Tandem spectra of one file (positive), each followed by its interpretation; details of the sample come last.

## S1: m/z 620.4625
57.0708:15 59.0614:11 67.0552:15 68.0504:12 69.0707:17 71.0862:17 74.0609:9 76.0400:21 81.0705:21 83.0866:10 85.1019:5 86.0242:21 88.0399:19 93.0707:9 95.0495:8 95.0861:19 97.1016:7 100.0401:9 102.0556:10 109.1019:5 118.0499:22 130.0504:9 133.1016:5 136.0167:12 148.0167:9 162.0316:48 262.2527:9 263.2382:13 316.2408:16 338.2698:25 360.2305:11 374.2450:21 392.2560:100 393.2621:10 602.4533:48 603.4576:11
Neutral losses: H2O to 602.4533. By mass alone: 133.1016 C10H13+, 130.0504 C5H8NO3+, 118.0499 C4H8NO3+, 109.1019 C8H13+, 102.0556 C4H8NO2+, 100.0401 C4H6NO2+, 97.1016 C7H13+, 95.0861 C7H11+, 93.0707 C7H9+, 88.0399 C3H6NO2+, 86.0242 C3H4NO2+, 85.1019 C6H13+, 83.0866 C6H11+, 81.0705 C6H9+, 76.0400 C2H6NO2+, 74.0609 C3H8NO+, 71.0862 C5H11+, 69.0707 C5H9+, 68.0504 C4H6N+, 67.0552 C5H7+, 59.0614 C2H7N2+, 57.0708 C4H9+. Retention 510 s.

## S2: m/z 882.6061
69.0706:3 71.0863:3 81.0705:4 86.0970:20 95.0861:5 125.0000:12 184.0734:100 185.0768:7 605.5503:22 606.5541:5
Ion formula probably C45H89NO13P+. This ion alone may not settle the call. Estimated probability 0.77. Retention 513 s.
Peak assignments: 81.0705 = C6H9+; 95.0861 = C7H11+; 125.0000 = C2H6O4P+; 605.5503 = C39H73O4+

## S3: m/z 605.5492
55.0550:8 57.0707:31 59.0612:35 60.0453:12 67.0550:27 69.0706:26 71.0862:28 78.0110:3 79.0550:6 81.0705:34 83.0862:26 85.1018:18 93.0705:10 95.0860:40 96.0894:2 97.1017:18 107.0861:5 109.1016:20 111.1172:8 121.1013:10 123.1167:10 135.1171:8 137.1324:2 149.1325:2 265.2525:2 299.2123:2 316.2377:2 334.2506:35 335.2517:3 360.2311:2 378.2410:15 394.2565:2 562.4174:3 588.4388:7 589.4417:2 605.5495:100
Ion C39H73O4+, likely [M+H-H2O]+ of C39H74O5; structure open. This scan alone may not settle the call. Estimated probability 0.89. Retention 513 s.
Peak assignments: 55.0550 = C4H7+; 57.0707 = C4H9+; 67.0550 = C5H7+; 69.0706 = C5H9+; 71.0862 = C5H11+; 79.0550 = C6H7+; 81.0705 = C6H9+; 83.0862 = C6H11+; 85.1018 = C6H13+; 93.0705 = C7H9+; 95.0860 = C7H11+; 97.1017 = C7H13+; 107.0861 = C8H11+; 109.1016 = C8H13+; 111.1172 = C8H15+; 121.1013 = C9H13+; 123.1167 = C9H15+; 135.1171 = C10H15+; 137.1324 = C10H17+; 149.1325 = C11H17+; 265.2525 = C18H33O+; 334.2506 = C21H34O3+•; 605.5495 = precursor

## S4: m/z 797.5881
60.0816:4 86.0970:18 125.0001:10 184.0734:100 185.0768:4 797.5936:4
Ion formula probably C45H83NO8P+. Retention 514 s.

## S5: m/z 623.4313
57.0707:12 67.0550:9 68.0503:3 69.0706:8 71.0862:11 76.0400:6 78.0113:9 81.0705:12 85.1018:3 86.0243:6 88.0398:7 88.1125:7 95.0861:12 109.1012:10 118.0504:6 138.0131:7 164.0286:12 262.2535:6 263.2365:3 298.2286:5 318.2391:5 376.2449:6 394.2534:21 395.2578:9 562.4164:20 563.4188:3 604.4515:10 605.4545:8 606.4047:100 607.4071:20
Neutral losses: NH3 to 606.4047. By mass alone: 118.0504 C4H8NO3+, 109.1012 C8H13+, 95.0861 C7H11+, 88.1125 C5H14N+, 88.0398 C3H6NO2+, 86.0243 C3H4NO2+, 81.0705 C6H9+, 76.0400 C2H6NO2+, 71.0862 C5H11+, 69.0706 C5H9+, 67.0550 C5H7+, 57.0707 C4H9+. Retention 514 s.

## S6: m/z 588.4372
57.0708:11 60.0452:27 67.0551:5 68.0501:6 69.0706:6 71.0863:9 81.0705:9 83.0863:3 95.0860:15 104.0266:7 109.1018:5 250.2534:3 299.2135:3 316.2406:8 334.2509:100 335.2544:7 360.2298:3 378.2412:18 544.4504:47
Ranked ion formulas (unconfirmed): C34H58N3O5+ (score 0.10, explains 100%). Neutral losses: CO2 to 544.4504. By mass alone: 109.1018 C8H13+, 95.0860 C7H11+, 81.0705 C6H9+, 71.0863 C5H11+, 69.0706 C5H9+, 68.0501 C4H6N+, 67.0551 C5H7+, 60.0452 C2H6NO+, 57.0708 C4H9+. Retention 515 s.

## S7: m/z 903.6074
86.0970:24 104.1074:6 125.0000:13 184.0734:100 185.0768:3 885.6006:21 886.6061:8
Neutral losses: H2O to 885.6006. By mass alone: 104.1074 C5H14NO+, 86.0970 C5H12N+. Retention 518 s.

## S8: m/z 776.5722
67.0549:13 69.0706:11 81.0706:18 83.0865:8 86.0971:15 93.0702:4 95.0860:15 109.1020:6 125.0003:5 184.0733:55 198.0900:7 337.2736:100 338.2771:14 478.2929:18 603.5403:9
By mass alone: 109.1020 C8H13+, 95.0860 C7H11+, 86.0971 C5H12N+, 83.0865 C6H11+, 81.0706 C6H9+, 69.0706 C5H9+, 67.0549 C5H7+. Retention 519 s.

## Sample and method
Organism or sample type: Homo sapiens
Study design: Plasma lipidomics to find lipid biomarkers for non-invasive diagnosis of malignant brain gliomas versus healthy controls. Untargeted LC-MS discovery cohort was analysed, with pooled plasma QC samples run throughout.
Extract: chloroform/methanol (2:1)
Material: plasma
Data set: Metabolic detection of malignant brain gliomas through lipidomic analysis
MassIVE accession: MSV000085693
